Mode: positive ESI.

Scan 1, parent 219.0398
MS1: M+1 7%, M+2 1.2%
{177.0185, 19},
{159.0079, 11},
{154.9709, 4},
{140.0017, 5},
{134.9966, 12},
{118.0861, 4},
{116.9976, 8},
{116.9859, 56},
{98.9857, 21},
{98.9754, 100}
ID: Reads as calcium adduct ion (CaC4H11N4O4+). Estimated probability 0.51. Eluted at 6.5 min. CE 40.

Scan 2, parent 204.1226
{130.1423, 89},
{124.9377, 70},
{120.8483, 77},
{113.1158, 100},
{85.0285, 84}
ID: Tentative composition C9H18NO4+. Some main peaks are unassigned, so the spectrum may be mixed. The spectrum may be mixed. Eluted at 9.1 min. CE 40.

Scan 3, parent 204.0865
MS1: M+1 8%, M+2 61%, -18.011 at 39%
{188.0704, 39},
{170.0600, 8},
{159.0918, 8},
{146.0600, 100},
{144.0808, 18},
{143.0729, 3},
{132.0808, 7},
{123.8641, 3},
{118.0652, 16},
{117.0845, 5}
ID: Tentative composition C8H14NO5+. This spectrum alone may not be enough to confirm it. Some main peaks are unassigned, so the spectrum may be mixed. Eluted at 7.1 min. CE 40.

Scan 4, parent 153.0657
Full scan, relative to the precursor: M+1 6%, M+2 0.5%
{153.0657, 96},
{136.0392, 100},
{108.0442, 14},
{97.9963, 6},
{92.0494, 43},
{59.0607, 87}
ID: Likely N1-Methyl-4-pyridone-3-carboxamide, Cn1ccc(=O)c(C(N)=O)c1 (C7H8N2O2, [M+H]+). Estimated probability 0.77. Eluted at 6.1 min. CE 40.
Possible structures for C7H8N2O2 [M+H]+ (probability): N1-Methyl-4-pyridone-3-carboxamide, Cn1ccc(=O)c(C(N)=O)c1 77%; something else 23%
Assigned peaks: 92.0494 C6H6N+ loss of CH3NO2; 108.0442 C6H6NO+ loss of CH3NO; 136.0392 C7H6NO2+ loss of NH3; 153.0657 C7H9N2O2+ precursor

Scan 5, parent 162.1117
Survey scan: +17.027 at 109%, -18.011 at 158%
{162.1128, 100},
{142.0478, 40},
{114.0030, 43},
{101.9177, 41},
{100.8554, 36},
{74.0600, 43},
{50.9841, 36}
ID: Tentative composition C7H16NO3+. This scan alone may not settle the call. Some main peaks are unassigned, so the spectrum may be mixed. Eluted at 6.9 min. CE 40.

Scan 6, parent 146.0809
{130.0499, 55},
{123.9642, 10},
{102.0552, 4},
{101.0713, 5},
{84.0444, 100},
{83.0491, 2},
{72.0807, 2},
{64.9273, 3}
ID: C6H12NO3+; most likely C6H11NO3 as [M+H]+. No structure assigned. Likely class: Carboxylic acids and derivatives. Estimated probability 0.85. The spectrum may be mixed. Eluted at 9.2 min. CE 40.
Assigned peaks: 84.0444 C4H6NO+ loss of C2H6O2; 102.0552 C4H8NO2+ loss of C2H4O; 130.0499 C5H8NO3+ loss of CH4

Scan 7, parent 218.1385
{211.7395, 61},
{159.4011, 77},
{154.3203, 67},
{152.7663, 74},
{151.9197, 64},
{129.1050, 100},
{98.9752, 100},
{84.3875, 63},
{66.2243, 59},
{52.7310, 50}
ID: Composition C10H20NO4+; not identified further. Some main peaks are unassigned, so the spectrum may be mixed. Eluted at 8.0 min. CE 40.

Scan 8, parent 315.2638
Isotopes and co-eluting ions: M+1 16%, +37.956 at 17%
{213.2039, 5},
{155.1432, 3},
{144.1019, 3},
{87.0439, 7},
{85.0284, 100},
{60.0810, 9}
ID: Tentative composition C17H35N2O3+. This spectrum alone may not be enough to confirm it. Estimated probability 0.68. Eluted at 6.0 min. CE 40.
Possible structures for C17H34N2O3 [M+H]+ (probability): Ornithine-C12:0, CCCCCCCCCCCC(=O)NC(CCCN)C(=O)O 51%; something else 49%
Assigned peaks: 60.0810 C3H10N+; 85.0284 C4H5O2+; 87.0439 C4H7O2+

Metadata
Organism: Mus musculus
Acquired on: Thermo Q Exactive Orbitrap
Study design: Tests whether myeloid arginase-1 activity drives arginine depletion in the pancreatic tumor microenvironment. Orthotopic pancreatic tumors were grown in myeloid Arg1 knockout mice versus floxed controls, or in mice given the arginase inhibitor CB-1158 versus vehicle. Amino acids in tumor interstitial fluid were measured.
Treatment: vehicle (saline, oral gavage)
Material: tumor interstitial fluid (pancreatic ductal adenocarcinoma)
Time: 2 hours after treatment
This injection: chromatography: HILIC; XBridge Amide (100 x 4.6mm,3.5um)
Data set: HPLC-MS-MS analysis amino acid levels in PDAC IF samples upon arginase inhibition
